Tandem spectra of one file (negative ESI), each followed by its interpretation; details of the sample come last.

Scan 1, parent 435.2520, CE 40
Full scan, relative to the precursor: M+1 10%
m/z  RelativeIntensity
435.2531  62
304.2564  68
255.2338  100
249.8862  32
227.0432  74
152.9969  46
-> Assigned ions: 255.2338 C16H31O2-, 152.9969 C3H6O5P-. Tentatively the lipid LPA 18:1 (C21H41O7P, [M-H]-). Retention time: 6.0 min.

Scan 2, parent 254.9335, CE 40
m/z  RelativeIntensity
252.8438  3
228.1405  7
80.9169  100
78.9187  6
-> Likely inorganic or metal-containing ion. The spectrum may be mixed. Retention time: 5.9 min.

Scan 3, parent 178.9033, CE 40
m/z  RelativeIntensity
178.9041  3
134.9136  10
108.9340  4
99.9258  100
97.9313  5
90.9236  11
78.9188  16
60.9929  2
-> Likely inorganic or metal-containing ion. The spectrum may be mixed. Retention time: 6.0 min.

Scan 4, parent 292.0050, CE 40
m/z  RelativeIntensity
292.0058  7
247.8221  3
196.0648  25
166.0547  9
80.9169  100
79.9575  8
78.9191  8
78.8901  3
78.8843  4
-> Likely inorganic or metal-containing ion. Retention time: 6.0 min.

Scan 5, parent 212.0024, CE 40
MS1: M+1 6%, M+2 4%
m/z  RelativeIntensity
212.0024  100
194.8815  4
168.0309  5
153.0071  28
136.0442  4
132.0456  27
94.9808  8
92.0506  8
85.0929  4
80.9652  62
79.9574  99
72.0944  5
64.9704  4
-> [M-H]- of C8H7NO4S, probably Indoxyl sulfate, O=S(=O)(O)Oc1c[nH]c2ccccc12. Retention time: 6.0 min.
Structure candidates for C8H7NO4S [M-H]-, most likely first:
72% Indoxyl sulfate, O=S(=O)(O)Oc1c[nH]c2ccccc12
3% 3-hydroxyindole-1-sulfonic acid, O=S(=O)(O)n1cc(O)c2ccccc21
25% none of these

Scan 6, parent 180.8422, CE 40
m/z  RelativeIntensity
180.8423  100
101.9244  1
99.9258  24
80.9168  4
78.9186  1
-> Likely inorganic or metal-containing ion. Retention time: 5.9 min.

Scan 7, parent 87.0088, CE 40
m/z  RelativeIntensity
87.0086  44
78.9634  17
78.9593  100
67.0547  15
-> Best ion formula, uncertain: C3H3O3-. Possibly formed in the source. The spectrum may be mixed. Retention time: 6.0 min.

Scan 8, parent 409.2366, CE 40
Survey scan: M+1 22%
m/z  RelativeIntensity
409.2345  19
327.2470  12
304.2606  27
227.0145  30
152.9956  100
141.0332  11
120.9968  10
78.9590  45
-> Assigned ions: 152.9956 C3H6O5P-, 141.0332 C3H10O4P-, 78.9590 O3P-. Tentatively the lipid LPA 16:0 (C19H39O7P, [M-H]-). Retention time: 6.0 min.

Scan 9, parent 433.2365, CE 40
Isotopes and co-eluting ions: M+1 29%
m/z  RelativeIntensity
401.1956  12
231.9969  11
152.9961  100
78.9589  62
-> Assigned ions: 152.9961 C3H6O5P-, 78.9589 O3P-. Probably LPA 18:2, C21H39O7P, as [M-H]-. Retention time: 6.0 min.

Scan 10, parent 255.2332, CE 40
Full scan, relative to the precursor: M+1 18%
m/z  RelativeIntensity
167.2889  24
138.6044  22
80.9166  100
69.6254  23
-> Best ion formula, uncertain: C16H31O2-. A better scan would help confirm this. Some main peaks are unassigned, so the spectrum may be mixed. Retention time: 6.0 min.

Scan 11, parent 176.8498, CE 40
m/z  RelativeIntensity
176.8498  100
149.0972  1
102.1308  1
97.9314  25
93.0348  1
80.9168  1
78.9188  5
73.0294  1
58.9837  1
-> Likely inorganic or metal-containing ion. Retention time: 5.9 min.

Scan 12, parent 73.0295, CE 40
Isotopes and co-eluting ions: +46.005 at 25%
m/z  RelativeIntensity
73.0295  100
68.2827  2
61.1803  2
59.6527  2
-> The ion is C3H5O2-. Possibly formed in the source. Retention time: 6.0 min.

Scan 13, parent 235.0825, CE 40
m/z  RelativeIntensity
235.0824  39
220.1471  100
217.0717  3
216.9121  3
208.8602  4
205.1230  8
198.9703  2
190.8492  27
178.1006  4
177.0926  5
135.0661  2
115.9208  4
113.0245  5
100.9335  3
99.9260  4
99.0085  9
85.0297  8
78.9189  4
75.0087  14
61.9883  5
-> Best ion formula, uncertain: C9H15O7-. This spectrum alone may not be enough to confirm it. Some main peaks are unassigned, so the spectrum may be mixed. The spectrum may be mixed. Retention time: 6.0 min.

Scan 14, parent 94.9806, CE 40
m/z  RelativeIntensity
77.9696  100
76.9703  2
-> Likely inorganic or metal-containing ion. A better scan would help confirm this. Retention time: 6.0 min.

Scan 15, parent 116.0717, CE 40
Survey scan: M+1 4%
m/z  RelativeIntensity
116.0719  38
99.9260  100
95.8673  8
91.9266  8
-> Best ion formula, uncertain: C5H10NO2-. Retention time: 6.0 min.

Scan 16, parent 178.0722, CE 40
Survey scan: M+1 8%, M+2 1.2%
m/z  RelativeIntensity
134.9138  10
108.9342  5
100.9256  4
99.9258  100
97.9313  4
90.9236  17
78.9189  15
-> Best ion formula, uncertain: C6H12NO5-. Some main peaks are unassigned, so the spectrum may be mixed. Retention time: 6.0 min.

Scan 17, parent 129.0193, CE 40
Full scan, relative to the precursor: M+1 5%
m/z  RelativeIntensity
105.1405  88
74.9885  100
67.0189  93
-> Ion C5H5O4-, likely [M-H]- of C5H6O4; structure open. Retention time: 5.9 min.

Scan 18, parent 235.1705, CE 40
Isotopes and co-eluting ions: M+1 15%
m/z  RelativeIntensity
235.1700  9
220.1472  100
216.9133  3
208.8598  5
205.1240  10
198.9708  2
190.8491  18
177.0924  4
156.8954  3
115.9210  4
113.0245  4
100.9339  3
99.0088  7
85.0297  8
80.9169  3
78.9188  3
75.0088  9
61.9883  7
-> Ion C15H23O2-, likely [M-H]- of C15H24O2; structure open. A better scan would help confirm this. Retention time: 6.0 min.
Structure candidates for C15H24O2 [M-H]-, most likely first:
35% 2,6-di-tert-butyl-4-methoxyphenol, COc1cc(C(C)(C)C)c(O)c(C(C)(C)C)c1
26% 2,5-Di-tert-butyl-4-methoxyphenol, COc1cc(C(C)(C)C)c(O)cc1C(C)(C)C
4% 3,5-ditert-butyl-4-methoxyphenol, COc1c(C(C)(C)C)cc(O)cc1C(C)(C)C
4% 2,3-ditert-butyl-4-methoxyphenol, COc1ccc(O)c(C(C)(C)C)c1C(C)(C)C
31% none of these

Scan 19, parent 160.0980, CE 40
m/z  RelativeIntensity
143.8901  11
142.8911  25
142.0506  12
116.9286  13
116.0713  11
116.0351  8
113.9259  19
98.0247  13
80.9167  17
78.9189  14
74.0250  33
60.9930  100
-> Main product ions: 116.0713 C5H10NO2-, 116.0351 C4H6NO3-, 98.0247 C4H4NO2-, 74.0250 C2H4NO2-, 60.9930 CHO3-. Ion C7H14NO3-, likely [M-H]- of C7H15NO3; structure open. The spectrum may be mixed. Retention time: 6.0 min.

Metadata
Acquired on: Thermo Q Exactive HF-X Orbitrap
Method: negative ion data-dependent MS/MS
Run type: pooled QC
Run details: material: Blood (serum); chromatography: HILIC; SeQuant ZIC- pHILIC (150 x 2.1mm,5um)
Dataset: Aromatic Microbial Metabolite Hippuric Acid Potentiates Pro-Inflammatory Responses in Macrophages through TLR-MyD88 Signaling and Lipid Remodeling - Non-targeted metabolomics of C57BL/6 mice infected with Escherichia coli
